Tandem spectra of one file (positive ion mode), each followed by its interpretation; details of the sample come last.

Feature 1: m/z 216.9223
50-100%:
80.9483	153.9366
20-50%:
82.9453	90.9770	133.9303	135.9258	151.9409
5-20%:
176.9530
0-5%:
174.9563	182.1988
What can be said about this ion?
Likely inorganic or metal-containing ion. Elutes at 7.3 min.

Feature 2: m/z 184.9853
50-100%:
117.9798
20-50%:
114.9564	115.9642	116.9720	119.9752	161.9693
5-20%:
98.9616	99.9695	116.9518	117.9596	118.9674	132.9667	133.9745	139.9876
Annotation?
Likely inorganic or metal-containing ion. Elutes at 7.4 min.

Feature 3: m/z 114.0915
50-100%:
114.0915 [C6H12NO+ precursor]
20-50%:
70.0657 [C4H8N+ (loss of C2H4O)]	72.0814 [C4H10N+ (loss of C2H2O)]	73.0766	83.0609	97.0763
5-20%:
55.0550 [C4H7+ (loss of C2H5NO)]	56.0502 [C3H6N+ (loss of C3H6O)]	58.0659 [C3H8N+ (loss of C3H4O)]	59.0611	71.0609	74.0970	79.0548 [C6H7+ (loss of H2O + NH3)]	96.0811 [C6H10N+ (loss of H2O)]
What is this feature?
Ion C6H12NO+, likely [M+H]+ of C6H11NO; structure open. Elutes at 7.4 min.

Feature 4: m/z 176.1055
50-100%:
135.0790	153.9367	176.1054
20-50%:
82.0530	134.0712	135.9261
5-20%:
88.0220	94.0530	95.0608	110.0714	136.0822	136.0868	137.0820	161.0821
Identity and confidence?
No annotation. Elutes at 7.3 min.

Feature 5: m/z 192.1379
50-100%:
119.0492 [C8H7O+ (loss of C4H11N)]	192.1380 [C12H18NO+ precursor]
5-20%:
58.0658 [C3H8N+]	58.9690	87.9788	101.1403	107.1002	120.0524	135.0440	149.0592
What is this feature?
Composition C12H18NO+; not identified further. Class: Benzene and substituted derivatives. This scan alone may not settle the call. Elutes at 7.3 min.

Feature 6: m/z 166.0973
50-100%:
124.0869 [C6H10N3+ (loss of C2H2O)]
20-50%:
125.0821	166.0973 [C8H12N3O+ precursor]
5-20%:
83.0608 [C4H7N2+ (loss of C4H5NO)]	107.0605 [C6H7N2+ (loss of C2H5NO)]	109.0763 [C6H9N2+ (loss of C2H3NO)]	125.0711 [C6H9N2O+ (loss of C2H3N)]	125.0896	125.9721	148.0867 [C8H10N3+ (loss of H2O)]	149.0706 [C8H9N2O+ (loss of NH3)]	150.1024
0-5%:
111.0919 [C6H11N2+ (loss of C2HNO)]	122.0713 [C6H8N3+ (loss of C2H4O)]
Which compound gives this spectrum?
Ion C8H12N3O+, likely [M+H]+ of C8H11N3O; structure open. Elutes at 7.4 min.
Ranked candidates for C8H11N3O [M+H]+: N-(2,5-dimethylpyrimidin-4-yl)acetamide, CC(=O)Nc1nc(C)ncc1C (in silico) 9% | CC(=O)Nc1cnc(C)nc1C (in silico) 4% | CC(=O)Nc1nc(C)cnc1C (in silico) 4% | none of these 83%

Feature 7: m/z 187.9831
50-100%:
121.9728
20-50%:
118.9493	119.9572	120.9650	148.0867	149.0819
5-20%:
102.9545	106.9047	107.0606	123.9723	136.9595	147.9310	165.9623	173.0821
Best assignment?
Likely inorganic or metal-containing ion. Elutes at 7.4 min.

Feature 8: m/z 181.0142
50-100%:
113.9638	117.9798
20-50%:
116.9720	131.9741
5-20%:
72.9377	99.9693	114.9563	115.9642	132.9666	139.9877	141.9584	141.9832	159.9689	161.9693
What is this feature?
Likely inorganic or metal-containing ion. Elutes at 7.5 min.

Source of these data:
Species: Homo sapiens
MS platform: Q Exactive
Material: blood plasma
Project: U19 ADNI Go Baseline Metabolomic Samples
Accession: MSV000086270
